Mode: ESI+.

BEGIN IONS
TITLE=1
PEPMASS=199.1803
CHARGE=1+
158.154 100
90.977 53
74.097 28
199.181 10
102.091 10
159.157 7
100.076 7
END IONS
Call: Best ion formula, uncertain: C11H23N2O+. (p = 0.89). tR 556 s.
Fragment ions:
  199.181 precursor
  158.154 C9H20NO+
  102.091 C5H12NO+
  100.076 C5H10NO+
  74.097 C4H12N+

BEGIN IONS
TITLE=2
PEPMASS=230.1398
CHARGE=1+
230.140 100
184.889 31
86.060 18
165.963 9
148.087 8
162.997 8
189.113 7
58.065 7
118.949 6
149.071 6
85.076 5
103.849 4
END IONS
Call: Best ion formula, uncertain: C12H16N5+. The call may need more than this one scan. tR 556 s.

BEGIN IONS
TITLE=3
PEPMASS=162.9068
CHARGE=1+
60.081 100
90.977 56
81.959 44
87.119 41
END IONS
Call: Reads as inorganic or metal-containing ion. This scan alone may not settle the call. (p = 0.77). tR 554 s.

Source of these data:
Organism listed for the study: Homo sapiens
MS platform: Q Exactive
Preparation in this study: Thermo Q Exactive, C18 reversed-phase UHPLC, positive polarity data-dependent LC-MS/MS.
Method: C18 RP-UHPLC, positive mode, Q Exactive
Product: Abbott Pro Sensitive
Material: baby formula
Project: FOOD Project - Baby Formula
Accession: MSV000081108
